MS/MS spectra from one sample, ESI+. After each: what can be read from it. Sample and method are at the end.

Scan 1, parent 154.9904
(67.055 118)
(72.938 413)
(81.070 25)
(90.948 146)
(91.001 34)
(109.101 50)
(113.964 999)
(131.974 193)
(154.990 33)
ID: Reads as inorganic or metal-containing ion. tR 538 s.

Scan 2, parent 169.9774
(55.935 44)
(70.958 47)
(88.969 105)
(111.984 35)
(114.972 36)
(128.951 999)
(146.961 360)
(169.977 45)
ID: Reads as inorganic or metal-containing ion. tR 545 s.

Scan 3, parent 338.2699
(62.061 883) = C2H8NO+
(67.055 131) = C5H7+
(71.086 142) = C5H11+
(79.055 47) = C6H7+
(81.070 133) = C6H9+
(83.086 68) = C6H11+
(95.086 102) = C7H11+
(107.085 60) = C8H11+
(119.086 61) = C9H11+
(121.101 72) = C9H13+
(124.112 65) = C8H14N+
(135.117 52) = C10H15+
(145.970 43)
(161.132 74) = C12H17+
(163.112 45) = C11H15O+
(196.133 228) = C11H18NO2+
(198.149 144) = C11H20NO2+
(214.144 339) = C11H20NO3+
(222.186 132) = C14H24NO+
(238.181 93) = C14H24NO2+
(240.196 68) = C14H26NO2+ loss of C6H10O
(277.217 64) = C18H29O2+ loss of C2H7NO
(320.259 999) = C20H34NO2+ loss of H2O
(321.315 68)
(338.272 323) = C20H36NO3+ precursor
ID: Tentatively the lipid NAE 18:3;O (C20H35NO3, [M+H]+). tR 547 s.

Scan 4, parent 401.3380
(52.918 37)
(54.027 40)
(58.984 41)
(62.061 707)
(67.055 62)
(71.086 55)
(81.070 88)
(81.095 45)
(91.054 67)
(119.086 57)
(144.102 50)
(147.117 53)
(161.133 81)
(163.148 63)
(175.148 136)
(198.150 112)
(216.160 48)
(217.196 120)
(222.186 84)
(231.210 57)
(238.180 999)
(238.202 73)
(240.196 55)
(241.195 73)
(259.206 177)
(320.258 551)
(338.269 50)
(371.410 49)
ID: By mass alone: 163.148 C12H19+, 161.133 C12H17+, 147.117 C11H15+, 144.102 C7H14NO2+, 119.086 C9H11+, 91.054 C7H7+, 81.070 C6H9+, 71.086 C5H11+, 67.055 C5H7+, 62.061 C2H8NO+. Ranked ion formulas (unconfirmed): C22H45N2O4+ 0.44. tR 550 s.

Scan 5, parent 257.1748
(55.055 43) = C4H7+
(67.055 70) = C5H7+
(69.070 67) = C5H9+
(79.055 48) = C6H7+
(81.070 109) = C6H9+
(83.049 32) = C5H7O+
(83.086 99) = C6H11+
(85.065 25) = C5H9O+
(91.054 48) = C7H7+
(93.070 118) = C7H9+
(95.086 196) = C7H11+
(97.065 50) = C6H9O+
(97.101 71) = C7H13+
(105.070 59) = C8H9+
(107.086 73) = C8H11+
(109.101 140) = C8H13+
(111.081 47) = C7H11O+
(117.070 30) = C9H9+
(119.086 267) = C9H11+
(121.101 69) = C9H13+
(123.081 103) = C8H11O+
(133.101 155) = C10H13+
(135.117 57) = C10H15+
(137.096 140) = C9H13O+
(143.086 24) = C11H11+
(147.117 88) = C11H15+
(149.132 45) = C11H17+
(151.148 86) = C11H19+
(161.133 34) = C12H17+ loss of C2H8O4
(175.148 583) = C13H19+ loss of CH6O4
(185.133 130) = C14H17+ loss of H8O4
(193.159 305) = C13H21O+ loss of CH2O2 + H2O
(203.143 152) = C14H19O+ loss of 3 H2O
(221.154 291) = C14H21O2+ loss of 2 H2O
(239.164 207) = C14H23O3+ loss of H2O
(257.175 999) = C14H25O4+ precursor
ID: Tentatively the lipid FA 14:2;O2 (C14H24O4, [M+H]+). tR 551 s.

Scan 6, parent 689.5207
(67.055 187) = C5H7+
(71.050 784) = C4H7O+
(71.086 36)
(81.070 291) = C6H9+
(83.086 48) = C6H11+
(93.070 104) = C7H9+
(95.086 134) = C7H11+
(99.080 51) = C6H11O+
(107.086 56) = C8H11+
(109.101 50) = C8H13+
(123.117 75) = C9H15+
(135.117 111) = C10H15+
(149.133 125) = C11H17+
(151.112 71) = C10H15O+
(155.107 130) = C9H15O2+
(155.143 515) = C10H19O+
(159.117 181) = C12H15+
(173.117 248) = C9H17O3+
(177.128 194) = C12H17O+
(195.138 263) = C12H19O2+
(209.154 108) = C13H21O2+
(213.148 65) = C12H21O3+
(227.165 999) = C13H23O3+
(277.216 170) = C18H29O2+
(295.229 54)
(309.244 104) = C19H33O3+
(525.546 53)
(592.682 49)
(602.208 46)
(629.668 43)
ID: Tentative composition C38H73O10+. tR 554 s.

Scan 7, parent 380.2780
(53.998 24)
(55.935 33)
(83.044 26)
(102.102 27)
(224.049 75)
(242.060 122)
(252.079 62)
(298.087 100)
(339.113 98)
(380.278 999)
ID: Ion formula C20H39NNaO4+; adduct and structure open. This ion alone may not settle the call. tR 555 s.

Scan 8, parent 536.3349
(60.081 44) = C3H10N+
(86.097 156) = C5H12N+
(104.107 594) = C5H14NO+
(125.000 52) = C2H6O4P+
(184.073 999) = C5H15NO4P+
(500.315 29)
(518.323 85) = C26H49NO7P+ loss of H2O
ID: Tentatively the lipid LPC 18:2;O (C26H50NO8P, [M+H]+). tR 556 s.

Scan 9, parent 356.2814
(62.061 446) = C2H8NO+
(67.055 47) = C5H7+
(79.055 27)
(81.070 63) = C6H9+
(83.086 26)
(93.070 35)
(95.086 30)
(107.086 32)
(109.101 31)
(119.086 22)
(135.117 25)
(149.133 31)
(161.133 23)
(198.149 112) = C11H20NO2+
(216.160 49) = C11H22NO3+
(238.180 999) = C14H24NO2+
(239.165 28)
(256.192 45) = C14H26NO3+
(259.206 24)
(278.220 22)
(293.211 24)
(296.232 28)
(320.258 85) = C20H34NO2+ loss of 2 H2O
(338.270 28)
ID: Tentatively the lipid NAE 18:2;O2 (C20H37NO4, [M+H]+). tR 557 s.

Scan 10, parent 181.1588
(55.055 299) = C4H7+
(56.965 34)
(57.034 61) = C3H5O+
(57.070 75) = C4H9+
(57.935 39)
(67.055 145) = C5H7+
(69.070 263) = C5H9+
(71.049 75) = C4H7O+
(79.055 97) = C6H7+
(81.070 425) = C6H9+
(83.049 40) = C5H7O+ loss of C7H14
(83.086 500) = C6H11+ loss of C6H10O
(85.065 94) = C5H9O+ loss of C7H12
(93.070 218) = C7H9+ loss of C5H12O
(95.086 291) = C7H11+ loss of C5H10O
(97.065 144) = C6H9O+ loss of C6H12
(97.101 351) = C7H13+ loss of C5H8O
(98.961 178)
(99.081 30)
(107.086 402) = C8H11+ loss of C4H10O
(109.101 148) = C8H13+ loss of C4H8O
(111.081 130) = C7H11O+ loss of C5H10
(111.117 26)
(116.972 999)
(121.101 334) = C9H13+ loss of C3H8O
(123.117 99) = C9H15+ loss of C3H6O
(125.096 95) = C8H13O+ loss of C4H8
(126.968 27)
(135.117 114) = C10H15+ loss of C2H6O
(137.133 37)
(139.112 28)
(139.988 472)
(163.148 986) = C12H19+ loss of H2O
(181.159 913) = C12H21O+ precursor
ID: Ion formula C12H21O+; adduct and structure open. tR 558 s.

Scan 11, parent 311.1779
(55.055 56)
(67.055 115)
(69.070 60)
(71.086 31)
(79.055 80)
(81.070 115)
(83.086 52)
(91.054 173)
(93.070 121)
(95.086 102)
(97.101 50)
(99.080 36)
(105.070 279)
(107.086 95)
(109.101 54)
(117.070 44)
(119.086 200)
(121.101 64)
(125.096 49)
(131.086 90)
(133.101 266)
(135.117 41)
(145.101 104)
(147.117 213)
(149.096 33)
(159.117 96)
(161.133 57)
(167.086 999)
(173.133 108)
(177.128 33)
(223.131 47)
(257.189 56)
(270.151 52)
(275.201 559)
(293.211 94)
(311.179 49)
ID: Neutral losses: HCl to 275.201. By mass alone: 173.133 C13H17+, 161.133 C12H17+, 159.117 C12H15+, 147.117 C11H15+, 145.101 C11H13+, 133.101 C10H13+, 131.086 C10H11+, 121.101 C9H13+, 119.086 C9H11+, 109.101 C8H13+, 107.086 C8H11+, 105.070 C8H9+, 95.086 C7H11+, 93.070 C7H9+, 91.054 C7H7+, 83.086 C6H11+, 81.070 C6H9+, 79.055 C6H7+, 69.070 C5H9+, 67.055 C5H7+, 55.055 C4H7+. Commonly read as 91.054 (benzyl or tropylium), though other structures fit. Ranked ion formulas (unconfirmed): C18H28ClO2+ 0.11. tR 560 s.

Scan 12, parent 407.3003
(57.034 999) = C3H5O+
(59.050 278) = C3H7O+
(81.070 68) = C6H9+
(97.065 44) = C6H9O+
(99.080 155) = C6H11O+
(101.097 46) = C6H13O+
(115.075 140) = C6H11O2+
(117.091 34)
(157.122 269) = C9H17O2+
(181.861 25)
(182.886 27)
(245.048 43)
(298.242 23)
(305.162 29)
(348.140 37)
ID: [M+H]+ of C21H42O7; best candidate, uncertain: C=CCOCC(C)OCC(C)OCC(C)OCC(C)OCC(C)OCC(C)O. Class: Organooxygen compounds. tR 560 s.
Possible structures for C21H42O7 [M+H]+ (probability): 0.54 C=CCOCC(C)OCC(C)OCC(C)OCC(C)OCC(C)OCC(C)O | 0.46 not listed

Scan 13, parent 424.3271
(57.034 999) = C3H5O+
(59.050 273) = C3H7O+
(81.070 70) = C6H9+
(99.081 160) = C6H11O+
(101.096 60) = C6H13O+
(115.075 156) = C6H11O2+
(117.091 111) = C6H13O2+
(157.123 449) = C9H17O2+
(184.198 21)
(215.163 24)
(233.177 21)
(407.301 65) = C21H43O7+ loss of NH3
ID: Tentatively C=CCOCC(C)OCC(C)OCC(C)OCC(C)OCC(C)OCC(C)O or a related isomer (C21H42O7, [M+NH4]+). Class: Organooxygen compounds. tR 560 s.
Possible structures for C21H42O7 [M+NH4]+ (probability): 0.46 C=CCOCC(C)OCC(C)OCC(C)OCC(C)OCC(C)OCC(C)O | 0.03 C=CCOC(C)COC(C)COC(C)COC(C)COC(C)COC(C)CO (in silico) | 0.51 not listed

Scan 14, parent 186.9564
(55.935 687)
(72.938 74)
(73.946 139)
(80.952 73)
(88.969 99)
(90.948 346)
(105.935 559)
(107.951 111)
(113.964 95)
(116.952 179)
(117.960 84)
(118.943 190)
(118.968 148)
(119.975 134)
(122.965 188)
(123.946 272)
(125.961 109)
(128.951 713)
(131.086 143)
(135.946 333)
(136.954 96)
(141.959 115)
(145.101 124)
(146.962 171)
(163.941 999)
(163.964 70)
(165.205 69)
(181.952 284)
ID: Reads as inorganic or metal-containing ion. tR 561 s.

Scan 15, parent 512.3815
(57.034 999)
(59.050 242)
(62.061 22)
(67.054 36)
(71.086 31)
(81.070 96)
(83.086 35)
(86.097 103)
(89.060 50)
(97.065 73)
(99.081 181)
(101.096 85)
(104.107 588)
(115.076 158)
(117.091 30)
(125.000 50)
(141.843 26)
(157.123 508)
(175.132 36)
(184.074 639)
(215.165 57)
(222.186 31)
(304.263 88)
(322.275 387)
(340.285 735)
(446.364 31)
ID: By mass alone: 157.123 C9H17O2+, 115.076 C6H11O2+, 104.107 C5H14NO+, 101.096 C6H13O+, 99.081 C6H11O+, 97.065 C6H9O+, 89.060 C4H9O2+, 86.097 C5H12N+, 81.070 C6H9+, 59.050 C3H7O+, 57.034 C3H5O+. Commonly read as 104.107 (choline), though other structures fit. tR 565 s.

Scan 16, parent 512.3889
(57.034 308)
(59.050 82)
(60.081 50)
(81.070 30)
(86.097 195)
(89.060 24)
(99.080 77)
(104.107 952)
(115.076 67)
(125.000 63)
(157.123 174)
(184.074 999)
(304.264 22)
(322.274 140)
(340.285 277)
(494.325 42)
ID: By mass alone: 157.123 C9H17O2+, 115.076 C6H11O2+, 104.107 C5H14NO+, 99.080 C6H11O+, 86.097 C5H12N+, 59.050 C3H7O+, 57.034 C3H5O+. Commonly read as 104.107 (choline), though other structures fit. tR 566 s.

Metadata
MS platform: Q Exactive
Extract: methanol-water 1:1
Material: Burger
Method: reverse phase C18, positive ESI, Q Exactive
Title: Burger ingredients common human diet
